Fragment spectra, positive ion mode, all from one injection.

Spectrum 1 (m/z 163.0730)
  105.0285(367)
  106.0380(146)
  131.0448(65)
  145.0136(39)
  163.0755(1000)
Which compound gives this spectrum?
Ion formula C10H11O2+; adduct and structure open. A better scan would help confirm this. Elutes at 4.5 min.

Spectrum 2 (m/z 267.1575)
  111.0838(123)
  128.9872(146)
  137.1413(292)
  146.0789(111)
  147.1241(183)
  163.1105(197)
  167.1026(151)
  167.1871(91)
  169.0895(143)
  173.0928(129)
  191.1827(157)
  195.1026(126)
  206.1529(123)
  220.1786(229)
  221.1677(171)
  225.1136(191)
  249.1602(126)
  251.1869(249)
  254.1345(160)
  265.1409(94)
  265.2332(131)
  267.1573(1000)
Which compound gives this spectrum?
Tentative composition C15H23O4+. A better scan would help confirm this. Elutes at 4.6 min.

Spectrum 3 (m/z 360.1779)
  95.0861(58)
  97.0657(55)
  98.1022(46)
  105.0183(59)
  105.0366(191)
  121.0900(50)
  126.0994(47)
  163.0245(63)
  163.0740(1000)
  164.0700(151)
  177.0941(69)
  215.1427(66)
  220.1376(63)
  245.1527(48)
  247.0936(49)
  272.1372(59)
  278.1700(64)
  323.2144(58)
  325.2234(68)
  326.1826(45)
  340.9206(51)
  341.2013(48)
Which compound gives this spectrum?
Tentative composition C20H26NO5+. A better scan would help confirm this. Confidence 0.80. Elutes at 4.5 min.
Structure candidates for C20H22O5 [M+NH4]+, most likely first: Di(propylene glycol) dibenzoate, CC(COCC(C)OC(=O)c1ccccc1)OC(=O)c1ccccc1 (0.30); 2-(2-benzoyloxypropoxy)propyl benzoate, CC(COC(=O)c1ccccc1)OCC(C)OC(=O)c1ccccc1 (0.03); something else (0.67)
Assigned peaks: 95.0861 C7H11+; 97.0657 C6H9O+; 105.0183 C3H5O4+; 163.0740 C10H11O2+; 164.0700 C9H10NO2+; 215.1427 C15H19O+; 245.1527 C16H21O2+; 247.0936 C14H15O4+

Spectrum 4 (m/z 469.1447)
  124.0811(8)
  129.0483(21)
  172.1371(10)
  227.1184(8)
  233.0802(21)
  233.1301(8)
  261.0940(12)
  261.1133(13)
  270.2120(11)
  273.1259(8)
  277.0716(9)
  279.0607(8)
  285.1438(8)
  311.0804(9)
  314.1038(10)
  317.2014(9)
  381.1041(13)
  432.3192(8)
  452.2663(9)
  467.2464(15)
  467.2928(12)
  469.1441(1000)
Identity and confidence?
Ion formula C23H26NaO9+; adduct and structure open. This ion alone may not settle the call. Elutes at 4.6 min.

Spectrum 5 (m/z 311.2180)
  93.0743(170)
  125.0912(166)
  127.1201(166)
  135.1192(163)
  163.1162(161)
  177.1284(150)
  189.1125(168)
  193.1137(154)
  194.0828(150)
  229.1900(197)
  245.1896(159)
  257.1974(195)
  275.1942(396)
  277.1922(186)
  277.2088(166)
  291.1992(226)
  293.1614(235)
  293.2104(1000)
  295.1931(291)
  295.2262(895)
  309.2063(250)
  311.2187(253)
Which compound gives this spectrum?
Tentative composition C18H31O4+. A better scan would help confirm this. Much of the strong signal is not assigned to this ion. Elutes at 4.6 min.

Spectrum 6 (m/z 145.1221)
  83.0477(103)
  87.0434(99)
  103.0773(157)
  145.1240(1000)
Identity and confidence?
C8H17O2+; most likely C8H16O2 as [M+H]+. No structure assigned. Confidence 0.82. Elutes at 4.6 min.
Structure candidates for C8H16O2 [M+H]+, most likely first: Isopropyl isovalerate, CC(C)CC(=O)OC(C)C (0.25); Propyl isovalerate, CCCOC(=O)CC(C)C (0.13); Valeraldehyde propyleneglycol acetal, CCCCC1OCC(C)O1 (0.11); Methyl heptanoate, CCCCCCC(=O)OC (0.09); something else (0.42)
Assigned peaks: 83.0477 C5H7O+; 87.0434 C4H7O2+; 145.1240 C8H17O2+ precursor

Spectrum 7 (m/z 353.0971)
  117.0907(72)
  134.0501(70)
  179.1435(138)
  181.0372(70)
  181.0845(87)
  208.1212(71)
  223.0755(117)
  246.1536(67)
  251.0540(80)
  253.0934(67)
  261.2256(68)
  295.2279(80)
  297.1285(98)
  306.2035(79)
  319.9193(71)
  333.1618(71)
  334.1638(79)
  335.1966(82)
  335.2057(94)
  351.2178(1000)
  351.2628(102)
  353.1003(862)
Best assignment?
Ion formula C18H18NaO6+; adduct and structure open. This ion alone may not settle the call. Elutes at 4.6 min.

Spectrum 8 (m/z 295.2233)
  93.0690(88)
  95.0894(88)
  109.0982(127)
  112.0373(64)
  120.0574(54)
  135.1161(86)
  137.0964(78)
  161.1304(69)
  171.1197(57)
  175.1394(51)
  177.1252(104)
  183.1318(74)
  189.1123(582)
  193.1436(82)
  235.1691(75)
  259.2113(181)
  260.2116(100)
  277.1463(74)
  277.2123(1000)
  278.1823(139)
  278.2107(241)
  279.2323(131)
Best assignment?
Tentative composition C18H31O3+. A better scan would help confirm this. Elutes at 4.6 min.

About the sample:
Source given for the study: environmental samples
Acquired on: maXis
This injection: method: reverse phase C18, positive ESI, maXis II; material: soil swab near human cadaver; setting: semi-arid steppe facility; treatment: cadaver decomposition
Study: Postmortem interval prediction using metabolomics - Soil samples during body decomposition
